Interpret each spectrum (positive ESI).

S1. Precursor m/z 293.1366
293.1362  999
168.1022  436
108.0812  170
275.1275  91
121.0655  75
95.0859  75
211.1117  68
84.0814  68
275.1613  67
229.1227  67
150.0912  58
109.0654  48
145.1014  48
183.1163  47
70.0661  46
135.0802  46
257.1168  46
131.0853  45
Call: Neutral losses: H2O to 275.1275, 2 H2O to 257.1168, C6H10O5 to 131.0853. Fragments with one fitting formula: 168.1022 C9H14NO2+, 150.0912 C9H12NO+, 135.0802 C9H11O+, 131.0853 C10H11+, 109.0654 C7H9O+, 108.0812 C7H10N+, 95.0859 C7H11+. It comes off at 192 s.

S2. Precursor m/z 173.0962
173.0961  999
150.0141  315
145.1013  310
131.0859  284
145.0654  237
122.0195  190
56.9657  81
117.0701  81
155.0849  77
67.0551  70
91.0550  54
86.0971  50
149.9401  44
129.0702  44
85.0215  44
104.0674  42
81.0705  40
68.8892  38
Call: Neutral losses: H2O to 155.0849, CO to 145.1013, C2H4 to 145.0654, C2H2O to 131.0859. Fragments with one fitting formula: 145.1013 C11H13+, 131.0859 C10H11+, 129.0702 C10H9+, 117.0701 C9H9+. It comes off at 193 s.

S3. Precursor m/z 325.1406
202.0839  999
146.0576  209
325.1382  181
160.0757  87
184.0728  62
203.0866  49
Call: Fragments with one fitting formula: 160.0757 C10H10NO+. Formula candidates: C13H26O7P+ 0.50. It comes off at 193 s.

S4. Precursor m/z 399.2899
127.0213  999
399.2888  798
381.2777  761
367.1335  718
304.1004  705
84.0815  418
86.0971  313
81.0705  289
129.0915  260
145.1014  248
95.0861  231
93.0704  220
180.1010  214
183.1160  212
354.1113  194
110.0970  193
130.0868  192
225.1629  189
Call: Fragments with one fitting formula: 145.1014 C11H13+, 130.0868 C6H12NO2+, 129.0915 C7H13O2+, 110.0970 C7H12N+, 95.0861 C7H11+, 93.0704 C7H9+, 81.0705 C6H9+. It comes off at 193 s.

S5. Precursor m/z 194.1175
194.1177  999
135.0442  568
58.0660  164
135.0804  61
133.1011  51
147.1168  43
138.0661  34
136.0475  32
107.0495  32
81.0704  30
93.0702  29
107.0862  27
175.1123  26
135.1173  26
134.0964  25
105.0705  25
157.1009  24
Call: Tentatively (4-carboxyphenyl)methyl-trimethylazanium, C[N+](C)(C)Cc1ccc(C(=O)O)cc1 (C11H16NO2, [M]+). It comes off at 193 s.
Peaks: m/z 194.1177 precursor; m/z 135.1173 C10H15+ loss of CHNO2; m/z 135.0804 C9H11O+ loss of C2H5NO; m/z 135.0442 C8H7O2+ loss of C3H9N; m/z 134.0964 C9H12N+ loss of C2H4O2; m/z 133.1011 C10H13+ loss of CH3NO2; m/z 107.0862 C8H11+ loss of C3H5NO2; m/z 107.0495 C7H7O+ loss of C4H9NO; m/z 105.0705 C8H9+ loss of C3H7NO2; m/z 93.0702 C7H9+; m/z 81.0704 C6H9+; m/z 58.0660 C3H8N+
Candidates for C11H16NO2 [M]+, with the chance of each: (4-carboxyphenyl)methyl-trimethylazanium, C[N+](C)(C)Cc1ccc(C(=O)O)cc1 53%; (3-carboxyphenyl)methyl-trimethylazanium, C[N+](C)(C)Cc1cccc(C(=O)O)c1 6%; none of these 41%

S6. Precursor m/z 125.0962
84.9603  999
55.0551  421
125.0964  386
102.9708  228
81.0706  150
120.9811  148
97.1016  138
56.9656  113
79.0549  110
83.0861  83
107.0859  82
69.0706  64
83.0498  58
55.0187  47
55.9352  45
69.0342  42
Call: C8H13O+; most likely C8H12O as [M+H]+. No structure assigned. Much of the strong signal is not assigned to this ion. It comes off at 194 s.

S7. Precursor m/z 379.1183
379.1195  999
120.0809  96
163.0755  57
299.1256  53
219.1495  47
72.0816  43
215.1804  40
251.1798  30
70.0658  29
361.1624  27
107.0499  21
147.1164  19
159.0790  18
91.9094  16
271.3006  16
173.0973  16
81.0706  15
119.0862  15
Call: Fragments with one fitting formula: 120.0809 C8H10N+, 119.0862 C9H11+. It comes off at 194 s.

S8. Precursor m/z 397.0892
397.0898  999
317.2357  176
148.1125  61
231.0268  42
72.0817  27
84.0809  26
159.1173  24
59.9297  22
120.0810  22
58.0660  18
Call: Fragments with one fitting formula: 159.1173 C12H15+, 148.1125 C10H14N+, 120.0810 C8H10N+, 84.0809 C5H10N+. It comes off at 194 s.

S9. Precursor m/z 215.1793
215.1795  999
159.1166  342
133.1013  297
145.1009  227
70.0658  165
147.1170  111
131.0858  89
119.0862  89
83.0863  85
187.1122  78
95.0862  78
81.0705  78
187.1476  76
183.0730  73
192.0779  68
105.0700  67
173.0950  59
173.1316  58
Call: Neutral losses: C2H4 to 187.1476, C4H8 to 159.1166, C5H8 to 147.1170. Fragments with one fitting formula: 159.1166 C12H15+, 147.1170 C11H15+, 145.1009 C11H13+, 133.1013 C10H13+, 131.0858 C10H11+, 119.0862 C9H11+, 105.0700 C8H9+. It comes off at 194 s.

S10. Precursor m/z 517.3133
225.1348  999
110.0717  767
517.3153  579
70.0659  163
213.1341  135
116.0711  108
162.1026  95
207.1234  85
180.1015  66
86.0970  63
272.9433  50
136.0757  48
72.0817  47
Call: Fragments with one fitting formula: 162.1026 C9H12N3+, 116.0711 C5H10NO2+, 110.0717 C5H8N3+, 86.0970 C5H12N+. It comes off at 197 s.

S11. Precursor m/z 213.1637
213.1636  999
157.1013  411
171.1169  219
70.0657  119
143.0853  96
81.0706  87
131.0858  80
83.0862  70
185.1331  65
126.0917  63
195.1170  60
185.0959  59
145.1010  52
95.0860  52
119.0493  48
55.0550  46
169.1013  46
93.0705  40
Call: Neutral losses: C2H4 to 185.1331, C3H6 to 171.1169, C4H8 to 157.1013, C5H8 to 145.1010. Fragments with one fitting formula: 171.1169 C13H15+, 169.1013 C13H13+, 157.1013 C12H13+, 145.1010 C11H13+, 143.0853 C11H11+, 131.0858 C10H11+, 95.0860 C7H11+. It comes off at 199 s.

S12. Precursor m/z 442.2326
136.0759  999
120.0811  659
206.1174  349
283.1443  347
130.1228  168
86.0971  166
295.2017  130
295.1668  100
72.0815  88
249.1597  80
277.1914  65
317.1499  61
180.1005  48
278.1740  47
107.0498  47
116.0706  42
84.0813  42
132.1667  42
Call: C24H32N3O5+; most likely C24H31N3O5 as [M+H]+. No structure assigned. Likely class: Carboxylic acids and derivatives. It comes off at 199 s.
Peaks: m/z 317.1499 C17H21N2O4+; m/z 295.2017 C16H27N2O3+; m/z 283.1443 C17H19N2O2+; m/z 277.1914 C16H25N2O2+; m/z 249.1597 C14H21N2O2+; m/z 206.1174 C12H16NO2+; m/z 136.0759 C8H10NO+; m/z 130.1228 C7H16NO+; m/z 120.0811 C8H10N+; m/z 116.0706 C5H10NO2+; m/z 107.0498 C7H7O+; m/z 86.0971 C5H12N+; m/z 84.0813 C5H10N+; m/z 72.0815 C4H10N+
Candidates for C24H31N3O5 [M+H]+, with the chance of each: Tyr-Phe-Leu, CC(C)CC(NC(=O)C(Cc1ccccc1)NC(=O)C(N)Cc1ccc(O)cc1)C(=O)O 9%; Phe-Tyr-Leu, CC(C)CC(NC(=O)C(Cc1ccc(O)cc1)NC(=O)C(N)Cc1ccccc1)C(=O)O 8%; Phe-Tyr-Ile, CCC(C)C(NC(=O)C(Cc1ccc(O)cc1)NC(=O)C(N)Cc1ccccc1)C(=O)O 6%; Tyr-Phe-Ile, CCC(C)C(NC(=O)C(Cc1ccccc1)NC(=O)C(N)Cc1ccc(O)cc1)C(=O)O 4%; none of these 73%

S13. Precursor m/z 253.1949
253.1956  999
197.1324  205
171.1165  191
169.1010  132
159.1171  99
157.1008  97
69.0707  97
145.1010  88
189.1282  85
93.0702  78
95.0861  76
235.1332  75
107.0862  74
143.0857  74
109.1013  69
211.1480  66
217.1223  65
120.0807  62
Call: Neutral losses: C3H6 to 211.1480, C4H8 to 197.1324. Fragments with one fitting formula: 169.1010 C13H13+, 159.1171 C12H15+, 145.1010 C11H13+, 143.0857 C11H11+, 109.1013 C8H13+, 95.0861 C7H11+, 93.0702 C7H9+. It comes off at 199 s.

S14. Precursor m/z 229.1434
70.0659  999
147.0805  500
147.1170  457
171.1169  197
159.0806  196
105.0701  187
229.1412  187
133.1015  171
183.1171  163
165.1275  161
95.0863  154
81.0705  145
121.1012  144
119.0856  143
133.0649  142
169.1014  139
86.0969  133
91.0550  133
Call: Neutral losses: CH2O2 + H2O to 165.1275. Fragments with one fitting formula: 165.1275 C11H17O+, 121.1012 C9H13+, 86.0969 C5H12N+. It comes off at 200 s.

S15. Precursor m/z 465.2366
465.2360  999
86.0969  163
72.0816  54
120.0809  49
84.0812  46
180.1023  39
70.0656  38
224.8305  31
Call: Tentative composition C25H34N2NaO5+. Another ion of the same compound would help confirm this. It comes off at 200 s.
Peaks: m/z 465.2360 precursor; m/z 180.1023 C10H14NO2+; m/z 120.0809 C8H10N+; m/z 86.0969 C5H12N+; m/z 84.0812 C5H10N+; m/z 72.0816 C4H10N+; m/z 70.0656 C4H8N+

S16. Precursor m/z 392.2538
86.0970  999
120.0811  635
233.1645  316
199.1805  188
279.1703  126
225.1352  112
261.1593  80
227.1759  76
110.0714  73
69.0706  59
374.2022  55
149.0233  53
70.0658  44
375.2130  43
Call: Tentatively Leu-Leu-Phe, CC(C)CC(N)C(=O)NC(CC(C)C)C(=O)NC(Cc1ccccc1)C(=O)O or a related isomer (C21H33N3O4, [M+H]+). Likely class: Polypeptides. It comes off at 201 s.
Peaks: m/z 279.1703 C15H23N2O3+; m/z 261.1593 C15H21N2O2+; m/z 233.1645 C14H21N2O+; m/z 227.1759 C12H23N2O2+; m/z 199.1805 C11H23N2O+; m/z 149.0233 C8H5O3+; m/z 120.0811 C8H10N+; m/z 110.0714 C5H8N3+; m/z 86.0970 C5H12N+; m/z 70.0658 C4H8N+; m/z 69.0706 C5H9+
Candidates for C21H33N3O4 [M+H]+, with the chance of each: Leu-Leu-Phe, CC(C)CC(N)C(=O)NC(CC(C)C)C(=O)NC(Cc1ccccc1)C(=O)O 21%; Ile-Leu-Phe, CCC(C)C(N)C(=O)NC(CC(C)C)C(=O)NC(Cc1ccccc1)C(=O)O 5%; Leu-Ile-Phe, CCC(C)C(NC(=O)C(N)CC(C)C)C(=O)NC(Cc1ccccc1)C(=O)O 5%; Ile-Ile-Phe, CCC(C)C(N)C(=O)NC(C(=O)NC(Cc1ccccc1)C(=O)O)C(C)CC 4%; none of these 65%

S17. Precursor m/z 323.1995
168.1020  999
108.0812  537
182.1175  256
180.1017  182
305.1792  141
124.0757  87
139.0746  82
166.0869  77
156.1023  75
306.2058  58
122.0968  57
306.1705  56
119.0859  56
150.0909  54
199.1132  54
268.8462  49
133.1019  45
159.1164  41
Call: Fragments with one fitting formula: 122.0968 C8H12N+, 119.0859 C9H11+, 108.0812 C7H10N+. It comes off at 203 s.

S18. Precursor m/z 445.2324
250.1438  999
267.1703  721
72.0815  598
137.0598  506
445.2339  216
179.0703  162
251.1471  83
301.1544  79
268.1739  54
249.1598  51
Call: Tentatively JBIR-94, COc1cc(CCC(=O)NCCCCNC(=O)CCc2ccc(O)c(OC)c2)ccc1O (C24H32N2O6, [M+H]+). Likely class: Phenols. It comes off at 203 s.
Peaks: m/z 445.2339 precursor; m/z 301.1544 C17H21N2O3+; m/z 267.1703 C14H23N2O3+; m/z 250.1438 C14H20NO3+; m/z 249.1598 C14H21N2O2+; m/z 179.0703 C10H11O3+; m/z 137.0598 C8H9O2+; m/z 72.0815 C4H10N+
Candidates for C24H32N2O6 [M+H]+, with the chance of each: JBIR-94, COc1cc(CCC(=O)NCCCCNC(=O)CCc2ccc(O)c(OC)c2)ccc1O 70%; none of these 30%

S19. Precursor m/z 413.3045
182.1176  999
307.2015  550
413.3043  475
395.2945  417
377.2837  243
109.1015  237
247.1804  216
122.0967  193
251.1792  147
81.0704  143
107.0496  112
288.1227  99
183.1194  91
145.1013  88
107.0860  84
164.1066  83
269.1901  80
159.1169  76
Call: C27H41O3+; most likely C27H44O5 as [M+H-2H2O]+. No structure assigned. Much of the strong signal is not assigned to this ion. It comes off at 204 s.

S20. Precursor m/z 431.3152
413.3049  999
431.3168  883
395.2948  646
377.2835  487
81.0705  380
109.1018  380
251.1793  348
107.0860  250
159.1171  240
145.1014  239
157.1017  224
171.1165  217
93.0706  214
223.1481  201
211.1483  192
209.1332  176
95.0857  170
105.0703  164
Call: Neutral losses: H2O to 413.3049, 2 H2O to 395.2948, 3 H2O to 377.2835. Fragments with one fitting formula: 159.1171 C12H15+, 157.1017 C12H13+, 145.1014 C11H13+, 109.1018 C8H13+, 107.0860 C8H11+, 105.0703 C8H9+, 95.0857 C7H11+, 81.0705 C6H9+. It comes off at 204 s.

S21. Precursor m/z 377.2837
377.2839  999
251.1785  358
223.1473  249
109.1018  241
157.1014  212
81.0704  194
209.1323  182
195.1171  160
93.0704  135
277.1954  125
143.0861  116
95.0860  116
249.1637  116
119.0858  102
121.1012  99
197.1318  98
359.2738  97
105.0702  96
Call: C27H37O+; most likely C27H40O3 as [M+H-2H2O]+. No structure assigned. Likely class: Steroids and steroid derivatives. It comes off at 205 s.
Peaks: m/z 377.2839 precursor; m/z 359.2738 C27H35+ loss of H2O; m/z 277.1954 C21H25+; m/z 249.1637 C19H21+; m/z 209.1323 C16H17+; m/z 195.1171 C15H15+; m/z 157.1014 C12H13+; m/z 143.0861 C11H11+; m/z 121.1012 C9H13+; m/z 119.0858 C9H11+; m/z 109.1018 C8H13+; m/z 105.0702 C8H9+; m/z 95.0860 C7H11+; m/z 93.0704 C7H9+; m/z 81.0704 C6H9+
Candidates for C27H40O3 [M+H-2H2O]+, with the chance of each: Calcipotriol, C=C1C(=CC=C2CCCC3(C)C2CCC3C(C)C=CC(O)C2CC2)CC(O)CC1O 37%; CC(C=CC(O)C1CC1)C1CCC2C3=CC=C4CC(O)CC(O)C4(C)C3CCC21C 16%; none of these 47%

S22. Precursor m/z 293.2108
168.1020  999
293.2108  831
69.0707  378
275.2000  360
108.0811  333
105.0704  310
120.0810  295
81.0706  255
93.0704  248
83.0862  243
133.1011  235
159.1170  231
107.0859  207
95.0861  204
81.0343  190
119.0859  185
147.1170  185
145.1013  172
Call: Neutral losses: H2O to 275.2000. Fragments with one fitting formula: 159.1170 C12H15+, 147.1170 C11H15+, 145.1013 C11H13+, 133.1011 C10H13+, 119.0859 C9H11+, 107.0859 C8H11+, 105.0704 C8H9+, 95.0861 C7H11+, 93.0704 C7H9+. It comes off at 205 s.

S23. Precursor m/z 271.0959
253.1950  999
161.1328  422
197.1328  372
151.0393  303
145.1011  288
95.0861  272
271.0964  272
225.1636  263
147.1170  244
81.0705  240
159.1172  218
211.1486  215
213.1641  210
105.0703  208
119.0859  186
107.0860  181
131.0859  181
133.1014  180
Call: Tentative composition C16H15O4+. This scan alone may not settle the call. It comes off at 207 s.

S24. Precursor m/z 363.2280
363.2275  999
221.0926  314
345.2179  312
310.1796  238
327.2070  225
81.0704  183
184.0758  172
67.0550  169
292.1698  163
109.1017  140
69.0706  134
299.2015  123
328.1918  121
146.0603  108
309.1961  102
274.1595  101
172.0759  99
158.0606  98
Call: Likely metal adduct ion. It comes off at 207 s.

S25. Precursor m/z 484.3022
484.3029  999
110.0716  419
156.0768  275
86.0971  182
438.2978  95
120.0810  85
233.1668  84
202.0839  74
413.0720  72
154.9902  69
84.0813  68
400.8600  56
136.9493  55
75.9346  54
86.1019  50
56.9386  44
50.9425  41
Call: C24H42N3O7+; most likely C24H41N3O7 as [M+H]+. No structure assigned. Likely class: Carboxylic acids and derivatives. This scan alone may not settle the call. It comes off at 208 s.
Peaks: m/z 484.3029 precursor; m/z 438.2978 C23H40N3O5+ loss of CH2O2; m/z 156.0768 C6H10N3O2+; m/z 120.0810 C8H10N+; m/z 110.0716 C5H8N3+; m/z 86.0971 C5H12N+; m/z 84.0813 C5H10N+

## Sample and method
Organism: Rattus norvegicus
Mass spectrometer: Q Exactive
Material: feces
Time: time point 2
Strain: Sprague Dawley
Latitude and longitude as deposited: 42.06 N, 87.67 W
Treatment: prebiotic diet (GOS and polydextrose)
Method: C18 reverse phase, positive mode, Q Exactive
Extract: methanol-water methanol-water (1:1)
Title: ONR Primary - Stool and Plasma
Keywords: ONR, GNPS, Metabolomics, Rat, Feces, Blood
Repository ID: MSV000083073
